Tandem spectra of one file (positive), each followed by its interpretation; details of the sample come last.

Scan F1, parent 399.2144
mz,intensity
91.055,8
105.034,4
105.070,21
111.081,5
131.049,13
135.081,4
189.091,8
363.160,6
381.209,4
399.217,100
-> Best ion formula, uncertain: C22H32NaO5+. Eluted at 3.3 min.
Peak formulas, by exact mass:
  399.217: C22H32NaO5+ (precursor)
  189.091: C12H13O2+
  135.081: C9H11O+
  131.049: C9H7O+
  111.081: C7H11O+
  105.070: C8H9+
  105.034: C7H5O+
  91.055: C7H7+

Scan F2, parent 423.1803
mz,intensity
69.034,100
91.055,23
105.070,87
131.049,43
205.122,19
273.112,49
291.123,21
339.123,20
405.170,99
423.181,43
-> Likely formula C25H26O6 ([M+H]+, ion C25H27O6+). Eluted at 3.3 min.
Peak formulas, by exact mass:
  423.181: C25H27O6+ (precursor)
  405.170: C25H25O5+ loss of H2O
  291.123: C16H19O5+
  273.112: C16H17O4+
  131.049: C9H7O+
  105.070: C8H9+
  91.055: C7H7+
  69.034: C4H5O+

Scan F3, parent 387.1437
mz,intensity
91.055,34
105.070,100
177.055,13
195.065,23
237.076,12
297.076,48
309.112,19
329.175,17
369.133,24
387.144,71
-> Likely formula C21H22O7 ([M+H]+, ion C21H23O7+). Eluted at 3.2 min.
Peak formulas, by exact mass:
  387.144: C21H23O7+ (precursor)
  237.076: C12H13O5+
  195.065: C10H11O4+
  177.055: C10H9O3+
  105.070: C8H9+
  91.055: C7H7+

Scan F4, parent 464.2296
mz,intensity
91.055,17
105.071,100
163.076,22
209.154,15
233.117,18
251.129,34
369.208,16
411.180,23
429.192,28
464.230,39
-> By mass alone: 105.071 C8H9+. Tentative formulas, best first: C24H34NO8+ (score 0.15, explains 86%). Eluted at 3.1 min.

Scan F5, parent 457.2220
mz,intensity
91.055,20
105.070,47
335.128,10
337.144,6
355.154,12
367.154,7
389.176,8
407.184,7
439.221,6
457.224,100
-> Best ion formula, uncertain: C26H33O7+. Eluted at 3.0 min.
Peak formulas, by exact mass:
  457.224: C26H33O7+ (precursor)
  389.176: C25H25O4+ loss of CH8O3
  367.154: C22H23O5+ loss of C4H10O2
  355.154: C21H23O5+
  337.144: C21H21O4+
  105.070: C8H9+
  91.055: C7H7+

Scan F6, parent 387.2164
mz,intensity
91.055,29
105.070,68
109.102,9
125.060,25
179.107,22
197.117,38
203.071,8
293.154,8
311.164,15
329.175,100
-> Likely formula C23H30O5 ([M+H]+, ion C23H31O5+). Eluted at 3.1 min.
Peak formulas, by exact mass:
  293.154: C20H21O2+ loss of C3H10O3
  203.071: C12H11O3+
  197.117: C11H17O3+
  179.107: C11H15O2+
  125.060: C7H9O2+
  109.102: C8H13+
  105.070: C8H9+
  91.055: C7H7+

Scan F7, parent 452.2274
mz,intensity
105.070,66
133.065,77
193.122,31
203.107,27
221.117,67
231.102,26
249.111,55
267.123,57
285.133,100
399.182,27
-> By mass alone: 105.070 C8H9+. Eluted at 2.9 min.

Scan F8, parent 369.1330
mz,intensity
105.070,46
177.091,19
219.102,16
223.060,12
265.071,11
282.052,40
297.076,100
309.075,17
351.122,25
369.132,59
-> By mass alone: 105.070 C8H9+. Eluted at 3.3 min.

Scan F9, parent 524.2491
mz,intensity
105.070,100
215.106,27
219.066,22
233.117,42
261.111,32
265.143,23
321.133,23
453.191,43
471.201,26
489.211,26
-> By mass alone: 105.070 C8H9+. Eluted at 2.9 min.

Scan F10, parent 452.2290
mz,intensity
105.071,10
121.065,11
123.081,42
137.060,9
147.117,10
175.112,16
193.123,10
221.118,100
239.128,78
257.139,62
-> By mass alone: 147.117 C11H15+, 123.081 C8H11O+, 121.065 C8H9O+, 105.071 C8H9+. Tentative formulas, best first: C23H34NO8+ (score 0.35, explains 96%). Eluted at 3.3 min.

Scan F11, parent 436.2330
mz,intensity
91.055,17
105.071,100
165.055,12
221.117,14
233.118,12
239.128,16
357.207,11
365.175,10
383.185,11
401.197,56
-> Best ion formula, uncertain: C23H34NO7+. Eluted at 3.3 min.
Peak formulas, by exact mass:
  401.197: C23H29O6+ loss of H2O + NH3
  383.185: C23H27O5+ loss of 2 H2O + NH3
  365.175: C23H25O4+ loss of H9NO3
  357.207: C22H29O4+ loss of CH5NO3
  233.118: C14H17O3+
  165.055: C9H9O3+
  105.071: C8H9+
  91.055: C7H7+

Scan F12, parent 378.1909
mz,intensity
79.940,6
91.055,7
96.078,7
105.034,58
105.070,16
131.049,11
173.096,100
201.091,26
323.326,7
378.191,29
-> By mass alone: 105.070 C8H9+, 91.055 C7H7+. Eluted at 3.0 min.

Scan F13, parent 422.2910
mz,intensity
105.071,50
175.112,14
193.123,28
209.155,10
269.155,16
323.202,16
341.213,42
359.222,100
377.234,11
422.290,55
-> Best ion formula, uncertain: C24H40NO5+. Eluted at 3.3 min.
Peak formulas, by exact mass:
  422.290: C24H40NO5+ (precursor)
  377.234: C22H33O5+ loss of C2H7N
  359.222: C22H31O4+ loss of C2H9NO
  341.213: C22H29O3+ loss of C2H11NO2
  323.202: C22H27O2+ loss of C2H13NO3
  209.155: C13H21O2+
  193.123: C12H17O2+
  175.112: C12H15O+
  105.071: C8H9+

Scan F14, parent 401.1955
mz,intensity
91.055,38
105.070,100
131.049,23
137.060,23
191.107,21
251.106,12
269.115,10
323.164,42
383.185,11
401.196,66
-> Likely formula C23H28O6 ([M+H]+, ion C23H29O6+). Eluted at 2.9 min.
Peak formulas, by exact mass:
  401.196: C23H29O6+ (precursor)
  191.107: C12H15O2+
  137.060: C8H9O2+
  131.049: C9H7O+
  105.070: C8H9+
  91.055: C7H7+

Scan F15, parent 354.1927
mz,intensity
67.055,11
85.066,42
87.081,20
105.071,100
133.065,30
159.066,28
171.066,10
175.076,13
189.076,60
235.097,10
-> By mass alone: 171.066 C8H11O4+, 159.066 C7H11O4+, 105.071 C8H9+, 87.081 C5H11O+, 85.066 C5H9O+. Eluted at 3.1 min.

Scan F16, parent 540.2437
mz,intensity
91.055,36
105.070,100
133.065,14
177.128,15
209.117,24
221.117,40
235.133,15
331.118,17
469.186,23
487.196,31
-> Likely formula C26H34O11 ([M+NH4]+, ion C26H38NO11+). Eluted at 3.0 min.
Peak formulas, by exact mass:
  469.186: C26H29O8+ loss of H9NO3
  177.128: C12H17O+
  133.065: C9H9O+
  105.070: C8H9+
  91.055: C7H7+

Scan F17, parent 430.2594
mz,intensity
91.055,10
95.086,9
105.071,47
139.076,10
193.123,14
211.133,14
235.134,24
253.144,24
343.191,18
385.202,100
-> Tentative formulas, best first: C25H36NO5+ (score 0.84, explains 92%). If C25H36NO5+: peaks explained: 385.202 C23H29O5+, 343.191 C21H27O4+, 253.144 C14H21O4+, 235.134 C14H19O3+, 211.133 C12H19O3+, 193.123 C12H17O2+, 139.076 C8H11O2+, 105.071 C8H9+, 95.086 C7H11+, 91.055 C7H7+. Eluted at 3.2 min.

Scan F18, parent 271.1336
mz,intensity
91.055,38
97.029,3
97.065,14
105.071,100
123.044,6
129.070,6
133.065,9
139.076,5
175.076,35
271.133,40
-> Likely formula C17H18O3 ([M+H]+, ion C17H19O3+). Eluted at 3.2 min.
Peak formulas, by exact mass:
  271.133: C17H19O3+ (precursor)
  175.076: C11H11O2+ loss of C6H8O
  139.076: C8H11O2+
  133.065: C9H9O+
  129.070: C10H9+
  123.044: C7H7O2+
  105.071: C8H9+
  97.065: C6H9O+
  91.055: C7H7+

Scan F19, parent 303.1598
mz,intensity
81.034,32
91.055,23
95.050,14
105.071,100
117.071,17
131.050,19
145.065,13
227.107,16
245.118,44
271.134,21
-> Best ion formula, uncertain: C18H23O4+. Eluted at 3.3 min.
Peak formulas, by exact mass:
  271.134: C17H19O3+ loss of CH4O
  245.118: C15H17O3+ loss of C3H6O
  227.107: C15H15O2+ loss of C3H8O2
  145.065: C10H9O+
  131.050: C9H7O+
  117.071: C9H9+
  105.071: C8H9+
  95.050: C6H7O+
  91.055: C7H7+
  81.034: C5H5O+

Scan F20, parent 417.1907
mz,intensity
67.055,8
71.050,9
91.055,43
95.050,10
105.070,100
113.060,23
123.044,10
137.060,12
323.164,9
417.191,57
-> Best ion formula, uncertain: C23H29O7+. Eluted at 3.0 min.
Peak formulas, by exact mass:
  417.191: C23H29O7+ (precursor)
  137.060: C8H9O2+
  123.044: C7H7O2+
  113.060: C6H9O2+
  105.070: C8H9+
  95.050: C6H7O+
  91.055: C7H7+
  71.050: C4H7O+
  67.055: C5H7+

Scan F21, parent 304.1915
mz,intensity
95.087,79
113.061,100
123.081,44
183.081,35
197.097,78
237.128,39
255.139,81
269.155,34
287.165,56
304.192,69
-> Best ion formula, uncertain: C18H26NO3+. Eluted at 3.1 min.
Peak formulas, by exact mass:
  304.192: C18H26NO3+ (precursor)
  287.165: C18H23O3+ loss of NH3
  269.155: C18H21O2+ loss of H2O + NH3
  255.139: C17H19O2+ loss of CH7NO
  237.128: C17H17O+ loss of CH9NO2
  123.081: C8H11O+
  113.061: C6H9O2+
  95.087: C7H11+

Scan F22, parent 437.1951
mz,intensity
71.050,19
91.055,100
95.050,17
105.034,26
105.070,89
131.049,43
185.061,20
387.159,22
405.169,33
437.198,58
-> Best ion formula, uncertain: C26H29O6+. Eluted at 3.2 min.
Peak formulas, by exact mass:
  437.198: C26H29O6+ (precursor)
  185.061: C12H9O2+
  131.049: C9H7O+
  105.070: C8H9+
  105.034: C7H5O+
  95.050: C6H7O+
  91.055: C7H7+
  71.050: C4H7O+

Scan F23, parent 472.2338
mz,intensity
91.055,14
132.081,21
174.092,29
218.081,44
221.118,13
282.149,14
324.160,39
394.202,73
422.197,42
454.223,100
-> Best ion formula, uncertain: C26H34NO7+. Eluted at 3.1 min.
Peak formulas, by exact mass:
  454.223: C26H32NO6+ loss of H2O
  422.197: C25H28NO5+ loss of CH6O2
  394.202: C24H28NO4+ loss of C2H6O3
  324.160: C20H22NO3+
  282.149: C18H20NO2+
  221.118: C13H17O3+
  218.081: C12H12NO3+
  174.092: C11H12NO+
  132.081: C9H10N+
  91.055: C7H7+

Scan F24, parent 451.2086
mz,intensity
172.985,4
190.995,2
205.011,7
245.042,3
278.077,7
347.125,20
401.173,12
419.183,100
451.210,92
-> Best ion formula, uncertain: C25H32NaO6+. Eluted at 3.2 min.
Peak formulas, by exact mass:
  451.210: C25H32NaO6+ (precursor)
  419.183: C24H28NaO5+ loss of CH4O
  205.011: C8H6NaO5+

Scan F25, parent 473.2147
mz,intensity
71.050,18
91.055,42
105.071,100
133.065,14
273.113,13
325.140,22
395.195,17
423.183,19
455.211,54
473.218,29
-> Likely formula C26H32O8 ([M+H]+, ion C26H33O8+). Eluted at 3.1 min.
Peak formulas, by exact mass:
  473.218: C26H33O8+ (precursor)
  423.183: C25H27O6+ loss of CH6O2
  273.113: C16H17O4+
  133.065: C9H9O+
  105.071: C8H9+
  91.055: C7H7+
  71.050: C4H7O+

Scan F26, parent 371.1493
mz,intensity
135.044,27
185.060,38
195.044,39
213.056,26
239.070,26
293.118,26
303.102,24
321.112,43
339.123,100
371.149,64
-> Best ion formula, uncertain: C21H23O6+. Eluted at 3.2 min.
Peak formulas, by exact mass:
  371.149: C21H23O6+ (precursor)
  339.123: C20H19O5+ loss of CH4O
  321.112: C20H17O4+ loss of CH6O2
  303.102: C20H15O3+ loss of CH8O3
  293.118: C19H17O3+ loss of C2H6O3
  213.056: C13H9O3+
  195.044: C13H7O2+
  185.060: C12H9O2+
  135.044: C8H7O2+

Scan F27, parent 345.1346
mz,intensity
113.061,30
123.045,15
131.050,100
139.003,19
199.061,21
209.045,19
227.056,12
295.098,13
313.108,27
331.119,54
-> By mass alone: 123.045 C7H7O2+, 113.061 C6H9O2+. Tentative formulas, best first: C19H21O6+ (score 0.36, explains 96%). Eluted at 3.1 min.

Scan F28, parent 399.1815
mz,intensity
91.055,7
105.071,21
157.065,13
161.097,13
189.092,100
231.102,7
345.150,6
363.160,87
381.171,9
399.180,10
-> Tentative formulas, best first: C23H27O6+ (score 0.85, explains 97%). If C23H27O6+: fragments: 381.171 C23H25O5+, 363.160 C23H23O4+, 345.150 C23H21O3+, 231.102 C14H15O3+, 189.092 C12H13O2+, 161.097 C11H13O+, 157.065 C11H9O+, 105.071 C8H9+, 91.055 C7H7+. Eluted at 3.2 min.

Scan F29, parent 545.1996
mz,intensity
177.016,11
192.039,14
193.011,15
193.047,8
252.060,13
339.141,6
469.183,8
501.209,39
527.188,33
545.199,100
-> Likely formula C26H34O11 ([M+Na]+, ion C26H34NaO11+). Eluted at 3.0 min.

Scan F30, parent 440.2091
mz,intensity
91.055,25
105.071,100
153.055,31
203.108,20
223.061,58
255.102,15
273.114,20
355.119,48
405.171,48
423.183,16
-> By mass alone: 153.055 C8H9O3+, 105.071 C8H9+, 91.055 C7H7+. Possible markers: 91.055 (benzyl or tropylium). Eluted at 3.1 min.

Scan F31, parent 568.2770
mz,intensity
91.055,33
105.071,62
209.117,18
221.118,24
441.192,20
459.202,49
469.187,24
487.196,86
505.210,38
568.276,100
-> By mass alone: 105.071 C8H9+, 91.055 C7H7+. Possible markers: 91.055 (benzyl or tropylium). Eluted at 3.1 min.

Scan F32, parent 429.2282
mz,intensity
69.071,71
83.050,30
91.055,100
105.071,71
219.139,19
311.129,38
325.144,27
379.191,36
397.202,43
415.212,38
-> Best ion formula, uncertain: C25H33O6+. Another ion of the same compound would help confirm this. Eluted at 3.2 min.
Peak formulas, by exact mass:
  415.212: C24H31O6+ loss of CH2
  397.202: C24H29O5+ loss of CH4O
  379.191: C24H27O4+ loss of CH6O2
  325.144: C20H21O4+
  311.129: C19H19O4+
  219.139: C14H19O2+
  105.071: C8H9+
  91.055: C7H7+
  83.050: C5H7O+
  69.071: C5H9+

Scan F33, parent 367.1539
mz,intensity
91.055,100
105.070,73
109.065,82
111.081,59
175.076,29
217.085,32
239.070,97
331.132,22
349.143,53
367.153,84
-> By mass alone: 111.081 C7H11O+, 109.065 C7H9O+, 105.070 C8H9+, 91.055 C7H7+. Possible markers: 91.055 (benzyl or tropylium). Tentative formulas, best first: C14H27N2O7S+ (score 0.10, explains 87%). Eluted at 3.0 min.

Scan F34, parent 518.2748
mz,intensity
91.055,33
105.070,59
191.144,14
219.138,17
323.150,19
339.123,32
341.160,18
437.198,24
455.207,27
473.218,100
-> Best ion formula, uncertain: C28H40NO8+. Eluted at 3.2 min.
Peak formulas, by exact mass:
  473.218: C26H33O8+ loss of C2H7N
  455.207: C26H31O7+ loss of C2H9NO
  437.198: C26H29O6+ loss of C2H11NO2
  341.160: C17H25O7+
  323.150: C17H23O6+
  219.138: C14H19O2+
  191.144: C13H19O+
  105.070: C8H9+
  91.055: C7H7+

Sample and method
Source: Secamone ligustrifolia
Mass spectrometer: Q Exactive
Run details: method: Q Exactive, reverse phase C18, ESI positive; extract: ethyl acetate (100%); material: leaves
Data set: sdiv ecometabolomics toydataset
